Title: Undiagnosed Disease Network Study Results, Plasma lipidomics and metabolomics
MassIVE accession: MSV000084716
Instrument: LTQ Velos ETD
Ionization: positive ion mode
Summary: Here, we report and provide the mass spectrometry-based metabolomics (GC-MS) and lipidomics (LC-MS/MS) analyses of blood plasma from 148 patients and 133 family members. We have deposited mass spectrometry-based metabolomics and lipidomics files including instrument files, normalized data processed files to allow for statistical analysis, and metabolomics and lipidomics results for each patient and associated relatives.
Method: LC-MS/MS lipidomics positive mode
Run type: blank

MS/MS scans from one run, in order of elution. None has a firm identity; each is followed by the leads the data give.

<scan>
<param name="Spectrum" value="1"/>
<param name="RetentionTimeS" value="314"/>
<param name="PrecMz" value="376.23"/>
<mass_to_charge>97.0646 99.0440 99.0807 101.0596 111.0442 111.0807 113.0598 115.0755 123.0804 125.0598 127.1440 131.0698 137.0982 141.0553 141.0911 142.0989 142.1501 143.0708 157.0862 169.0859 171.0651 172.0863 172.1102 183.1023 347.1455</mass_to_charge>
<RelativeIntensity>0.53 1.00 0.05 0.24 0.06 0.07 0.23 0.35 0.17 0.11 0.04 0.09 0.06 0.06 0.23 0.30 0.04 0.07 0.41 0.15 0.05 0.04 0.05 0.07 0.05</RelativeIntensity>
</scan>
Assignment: Small ions: 143.0708 C7H11O3+, 141.0553 C7H9O3+.

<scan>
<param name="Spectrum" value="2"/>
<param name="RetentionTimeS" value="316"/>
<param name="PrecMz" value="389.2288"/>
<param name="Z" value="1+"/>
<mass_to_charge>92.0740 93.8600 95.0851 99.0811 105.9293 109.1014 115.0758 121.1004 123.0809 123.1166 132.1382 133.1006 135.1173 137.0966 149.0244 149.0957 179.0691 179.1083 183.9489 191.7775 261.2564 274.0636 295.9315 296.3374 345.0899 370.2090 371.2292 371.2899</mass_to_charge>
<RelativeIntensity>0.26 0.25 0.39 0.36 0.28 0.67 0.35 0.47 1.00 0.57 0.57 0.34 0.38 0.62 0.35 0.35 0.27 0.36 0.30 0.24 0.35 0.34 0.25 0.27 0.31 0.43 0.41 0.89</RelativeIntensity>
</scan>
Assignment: Small ions: 137.0966 C9H13O+, 135.1173 C10H15+, 133.1006 C10H13+, 132.1382 C7H18NO+, 123.1166 C9H15+, 115.0758 C6H11O2+, 109.1014 C8H13+, 99.0811 C6H11O+, 95.0851 C7H11+.

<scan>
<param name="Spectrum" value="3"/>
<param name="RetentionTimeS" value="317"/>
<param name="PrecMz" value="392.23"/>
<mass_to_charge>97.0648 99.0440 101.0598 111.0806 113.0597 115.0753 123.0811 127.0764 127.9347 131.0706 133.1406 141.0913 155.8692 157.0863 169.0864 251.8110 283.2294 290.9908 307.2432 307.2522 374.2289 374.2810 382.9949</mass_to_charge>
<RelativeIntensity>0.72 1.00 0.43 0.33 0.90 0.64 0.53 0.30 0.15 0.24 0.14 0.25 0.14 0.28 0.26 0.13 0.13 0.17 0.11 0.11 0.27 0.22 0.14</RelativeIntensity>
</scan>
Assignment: Small ions: 127.0764 C7H11O2+, 123.0811 C8H11O+.

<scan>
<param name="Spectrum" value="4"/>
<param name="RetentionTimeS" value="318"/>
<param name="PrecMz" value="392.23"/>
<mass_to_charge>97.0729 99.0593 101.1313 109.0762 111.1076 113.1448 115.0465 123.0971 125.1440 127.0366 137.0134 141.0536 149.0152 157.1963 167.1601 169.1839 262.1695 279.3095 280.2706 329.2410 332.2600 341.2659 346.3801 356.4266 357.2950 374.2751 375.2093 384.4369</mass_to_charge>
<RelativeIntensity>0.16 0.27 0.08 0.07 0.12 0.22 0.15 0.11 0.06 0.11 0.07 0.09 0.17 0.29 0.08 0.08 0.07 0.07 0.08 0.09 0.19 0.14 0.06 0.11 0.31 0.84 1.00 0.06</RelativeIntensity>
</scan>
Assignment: Small ions: 157.1963 C11H25+, 109.0762 C6H9N2+.

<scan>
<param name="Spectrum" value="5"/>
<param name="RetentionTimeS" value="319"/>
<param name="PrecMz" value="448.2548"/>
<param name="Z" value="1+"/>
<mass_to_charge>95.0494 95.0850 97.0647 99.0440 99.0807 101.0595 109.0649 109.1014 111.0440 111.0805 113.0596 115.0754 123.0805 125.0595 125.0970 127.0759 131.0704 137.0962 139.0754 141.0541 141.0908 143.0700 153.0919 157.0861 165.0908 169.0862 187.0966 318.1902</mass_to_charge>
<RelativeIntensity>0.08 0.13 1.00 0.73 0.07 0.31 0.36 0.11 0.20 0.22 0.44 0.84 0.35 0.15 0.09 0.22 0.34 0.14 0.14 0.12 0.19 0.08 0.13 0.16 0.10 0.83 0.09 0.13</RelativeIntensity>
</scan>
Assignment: Small ions: 127.0759 C7H11O2+, 125.0970 C8H13O+, 109.1014 C8H13+, 95.0850 C7H11+.

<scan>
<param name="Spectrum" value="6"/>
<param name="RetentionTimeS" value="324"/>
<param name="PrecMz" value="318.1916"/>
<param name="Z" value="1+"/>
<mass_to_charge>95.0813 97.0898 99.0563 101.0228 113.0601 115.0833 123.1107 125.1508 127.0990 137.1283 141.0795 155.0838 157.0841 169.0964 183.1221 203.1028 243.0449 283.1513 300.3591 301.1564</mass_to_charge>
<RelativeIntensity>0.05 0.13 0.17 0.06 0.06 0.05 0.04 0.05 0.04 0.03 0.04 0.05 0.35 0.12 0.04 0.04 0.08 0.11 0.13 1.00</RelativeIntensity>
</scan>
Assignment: Small ions: 101.0228 C4H5O3+, 99.0563 C4H7N2O+.

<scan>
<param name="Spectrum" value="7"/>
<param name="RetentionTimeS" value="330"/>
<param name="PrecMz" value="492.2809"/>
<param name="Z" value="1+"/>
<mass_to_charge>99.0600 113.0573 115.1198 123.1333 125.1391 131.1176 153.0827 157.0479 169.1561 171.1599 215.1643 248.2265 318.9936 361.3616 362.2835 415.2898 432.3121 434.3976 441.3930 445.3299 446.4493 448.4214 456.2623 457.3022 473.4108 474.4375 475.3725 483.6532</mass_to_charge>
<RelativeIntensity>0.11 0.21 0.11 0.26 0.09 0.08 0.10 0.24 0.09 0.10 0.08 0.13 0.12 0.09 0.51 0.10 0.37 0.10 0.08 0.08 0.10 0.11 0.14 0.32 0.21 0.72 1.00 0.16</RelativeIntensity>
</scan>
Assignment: Small ions: 171.1599 C8H19N4+.

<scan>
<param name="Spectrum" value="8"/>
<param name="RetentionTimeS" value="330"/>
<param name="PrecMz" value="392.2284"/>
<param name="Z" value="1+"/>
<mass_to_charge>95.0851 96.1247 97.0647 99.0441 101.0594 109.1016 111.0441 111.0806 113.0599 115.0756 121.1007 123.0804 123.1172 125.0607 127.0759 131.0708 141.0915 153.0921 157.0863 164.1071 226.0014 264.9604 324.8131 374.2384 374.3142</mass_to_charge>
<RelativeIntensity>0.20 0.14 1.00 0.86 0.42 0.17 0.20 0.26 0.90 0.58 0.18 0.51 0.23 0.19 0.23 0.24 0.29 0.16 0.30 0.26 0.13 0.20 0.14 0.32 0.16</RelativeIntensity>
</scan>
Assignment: Small ions: 153.0921 C9H13O2+, 131.0708 C6H11O3+, 127.0759 C7H11O2+, 125.0607 C7H9O2+, 123.1172 C9H15+, 121.1007 C9H13+, 109.1016 C8H13+, 95.0851 C7H11+.
